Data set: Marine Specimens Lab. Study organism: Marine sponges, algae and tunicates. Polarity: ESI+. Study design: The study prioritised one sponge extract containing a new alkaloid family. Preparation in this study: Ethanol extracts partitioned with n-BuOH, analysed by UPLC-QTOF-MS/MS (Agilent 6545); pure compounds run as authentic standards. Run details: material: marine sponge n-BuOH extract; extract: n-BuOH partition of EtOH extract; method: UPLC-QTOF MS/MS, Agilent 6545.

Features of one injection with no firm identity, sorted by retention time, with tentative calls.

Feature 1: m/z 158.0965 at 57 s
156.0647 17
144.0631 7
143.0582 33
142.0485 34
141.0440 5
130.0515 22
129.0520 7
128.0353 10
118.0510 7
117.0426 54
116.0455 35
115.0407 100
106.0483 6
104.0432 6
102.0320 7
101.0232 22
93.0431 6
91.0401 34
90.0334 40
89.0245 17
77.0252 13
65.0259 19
Tentative composition C11H12N+. Much of the strong signal is not assigned to this ion.

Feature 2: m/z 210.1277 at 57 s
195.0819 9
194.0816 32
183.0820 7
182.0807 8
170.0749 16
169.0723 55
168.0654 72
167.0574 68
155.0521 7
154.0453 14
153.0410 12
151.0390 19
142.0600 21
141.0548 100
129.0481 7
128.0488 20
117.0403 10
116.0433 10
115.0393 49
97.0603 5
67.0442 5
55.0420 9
The ion is C15H16N+. This scan alone may not settle the call. Much of the strong signal is not assigned to this ion.

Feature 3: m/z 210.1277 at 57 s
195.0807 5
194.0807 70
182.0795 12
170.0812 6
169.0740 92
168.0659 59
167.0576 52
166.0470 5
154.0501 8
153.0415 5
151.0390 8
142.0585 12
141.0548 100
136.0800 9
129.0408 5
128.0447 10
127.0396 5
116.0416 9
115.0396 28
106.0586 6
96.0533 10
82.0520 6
The ion is C15H16N+. This scan alone may not settle the call. Much of the strong signal is not assigned to this ion.

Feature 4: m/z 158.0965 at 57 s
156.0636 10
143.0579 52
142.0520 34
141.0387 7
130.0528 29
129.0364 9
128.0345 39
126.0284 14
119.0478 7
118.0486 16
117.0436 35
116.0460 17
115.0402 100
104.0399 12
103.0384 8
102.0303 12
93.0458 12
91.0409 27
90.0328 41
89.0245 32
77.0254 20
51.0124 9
Tentative composition C11H12N+. Much of the strong signal is not assigned to this ion.

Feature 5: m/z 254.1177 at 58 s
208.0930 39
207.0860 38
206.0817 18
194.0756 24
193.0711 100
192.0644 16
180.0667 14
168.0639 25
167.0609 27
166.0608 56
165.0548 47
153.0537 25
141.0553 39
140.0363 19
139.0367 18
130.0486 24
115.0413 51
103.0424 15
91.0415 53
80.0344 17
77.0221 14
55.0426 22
The ion is C16H16NO2+. This scan alone may not settle the call. Much of the strong signal is not assigned to this ion.

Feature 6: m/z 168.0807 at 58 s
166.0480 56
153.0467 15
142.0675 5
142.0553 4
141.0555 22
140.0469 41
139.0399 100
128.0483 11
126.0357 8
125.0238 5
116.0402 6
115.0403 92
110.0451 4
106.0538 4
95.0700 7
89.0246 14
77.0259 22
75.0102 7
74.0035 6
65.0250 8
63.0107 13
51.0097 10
Tentative composition C12H10N+.

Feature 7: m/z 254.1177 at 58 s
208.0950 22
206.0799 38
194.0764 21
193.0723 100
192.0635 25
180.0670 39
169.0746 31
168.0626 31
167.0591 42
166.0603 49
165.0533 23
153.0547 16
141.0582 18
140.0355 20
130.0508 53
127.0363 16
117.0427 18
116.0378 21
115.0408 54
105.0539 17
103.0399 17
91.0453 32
The ion is C16H16NO2+. This scan alone may not settle the call. Much of the strong signal is not assigned to this ion.

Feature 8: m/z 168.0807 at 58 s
166.0509 40
154.0488 3
153.0427 8
152.0322 4
141.0541 19
140.0439 51
139.0400 100
128.0408 4
127.0354 8
126.0347 12
116.0418 13
115.0414 71
102.0333 4 C7H4N+ loss of C5H6
101.0210 12
91.0394 13
90.8885 3
90.0301 4
89.0267 7
77.0237 12
65.0259 14
63.0107 10
60.9985 5
Tentative composition C12H10N+. Estimated probability 0.63.

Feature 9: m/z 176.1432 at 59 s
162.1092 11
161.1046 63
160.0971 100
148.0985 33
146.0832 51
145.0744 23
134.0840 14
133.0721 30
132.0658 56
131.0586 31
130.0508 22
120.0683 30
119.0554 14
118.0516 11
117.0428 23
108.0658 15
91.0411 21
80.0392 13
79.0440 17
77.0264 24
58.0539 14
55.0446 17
Tentative composition C12H18N+. This scan alone may not settle the call. Much of the strong signal is not assigned to this ion.

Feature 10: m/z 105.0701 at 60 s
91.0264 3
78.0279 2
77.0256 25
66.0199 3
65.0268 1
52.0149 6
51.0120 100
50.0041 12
Tentative composition C8H9+. Much of the strong signal is not assigned to this ion.

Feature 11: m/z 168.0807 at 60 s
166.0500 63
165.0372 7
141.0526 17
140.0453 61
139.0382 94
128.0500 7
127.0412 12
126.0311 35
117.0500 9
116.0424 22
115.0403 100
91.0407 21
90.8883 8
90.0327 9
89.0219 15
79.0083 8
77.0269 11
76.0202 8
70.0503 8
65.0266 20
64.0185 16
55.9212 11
Tentative composition C12H10N+. Much of the strong signal is not assigned to this ion.

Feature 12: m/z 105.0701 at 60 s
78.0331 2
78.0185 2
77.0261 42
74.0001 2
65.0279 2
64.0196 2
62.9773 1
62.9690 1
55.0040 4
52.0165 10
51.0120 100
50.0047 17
Tentative composition C8H9+. Much of the strong signal is not assigned to this ion.

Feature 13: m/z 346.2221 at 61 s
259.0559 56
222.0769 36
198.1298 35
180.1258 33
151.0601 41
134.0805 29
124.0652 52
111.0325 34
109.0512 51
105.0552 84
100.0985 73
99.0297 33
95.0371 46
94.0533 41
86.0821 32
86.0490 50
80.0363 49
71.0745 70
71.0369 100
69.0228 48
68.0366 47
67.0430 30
By mass alone: 134.0805 C5H12NO3+. No confident formula. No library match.

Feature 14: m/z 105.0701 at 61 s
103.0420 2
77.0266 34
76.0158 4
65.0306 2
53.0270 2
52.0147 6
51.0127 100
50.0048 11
Tentative composition C8H9+. Much of the strong signal is not assigned to this ion.

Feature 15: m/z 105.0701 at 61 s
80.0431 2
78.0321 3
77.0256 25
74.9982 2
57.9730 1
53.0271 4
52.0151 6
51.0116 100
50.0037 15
Tentative composition C8H9+. Much of the strong signal is not assigned to this ion.

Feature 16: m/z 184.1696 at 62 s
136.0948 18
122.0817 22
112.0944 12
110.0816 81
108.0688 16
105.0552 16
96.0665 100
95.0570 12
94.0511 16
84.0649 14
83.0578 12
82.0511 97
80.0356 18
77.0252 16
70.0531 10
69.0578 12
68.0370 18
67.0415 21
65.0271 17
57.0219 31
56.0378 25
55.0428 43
Tentative composition C11H22NO+. This scan alone may not settle the call. Much of the strong signal is not assigned to this ion.

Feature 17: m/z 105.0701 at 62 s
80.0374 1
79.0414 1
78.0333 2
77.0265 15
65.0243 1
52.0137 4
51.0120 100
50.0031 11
Tentative composition C8H9+. Much of the strong signal is not assigned to this ion.

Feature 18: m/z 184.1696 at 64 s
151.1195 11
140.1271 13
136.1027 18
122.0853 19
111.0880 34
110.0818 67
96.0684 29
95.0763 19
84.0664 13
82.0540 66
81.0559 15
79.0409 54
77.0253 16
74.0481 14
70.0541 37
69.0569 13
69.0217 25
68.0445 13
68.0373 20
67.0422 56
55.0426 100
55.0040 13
Tentative composition C11H22NO+. This scan alone may not settle the call. Much of the strong signal is not assigned to this ion.

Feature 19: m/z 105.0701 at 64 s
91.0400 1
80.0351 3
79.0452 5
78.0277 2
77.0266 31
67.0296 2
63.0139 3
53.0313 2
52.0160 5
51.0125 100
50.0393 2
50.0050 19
Tentative composition C8H9+. Much of the strong signal is not assigned to this ion.

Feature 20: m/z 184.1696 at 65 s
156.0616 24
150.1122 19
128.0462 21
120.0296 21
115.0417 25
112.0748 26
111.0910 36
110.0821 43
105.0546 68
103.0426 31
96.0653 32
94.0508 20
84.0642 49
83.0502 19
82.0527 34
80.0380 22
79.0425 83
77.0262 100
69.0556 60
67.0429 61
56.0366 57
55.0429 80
Tentative composition C11H22NO+. Much of the strong signal is not assigned to this ion.

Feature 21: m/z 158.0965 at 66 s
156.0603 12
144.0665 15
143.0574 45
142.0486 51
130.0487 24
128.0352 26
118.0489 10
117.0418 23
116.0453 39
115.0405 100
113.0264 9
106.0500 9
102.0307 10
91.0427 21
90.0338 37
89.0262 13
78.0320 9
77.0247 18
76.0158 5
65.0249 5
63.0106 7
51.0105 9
Tentative composition C11H12N+. Much of the strong signal is not assigned to this ion.

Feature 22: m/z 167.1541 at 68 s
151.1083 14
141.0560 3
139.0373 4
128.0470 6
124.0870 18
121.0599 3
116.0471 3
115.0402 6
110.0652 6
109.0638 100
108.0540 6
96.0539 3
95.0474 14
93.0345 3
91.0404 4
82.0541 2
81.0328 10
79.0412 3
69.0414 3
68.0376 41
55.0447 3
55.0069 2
Tentative composition C10H19N2+. This scan alone may not settle the call. Much of the strong signal is not assigned to this ion.
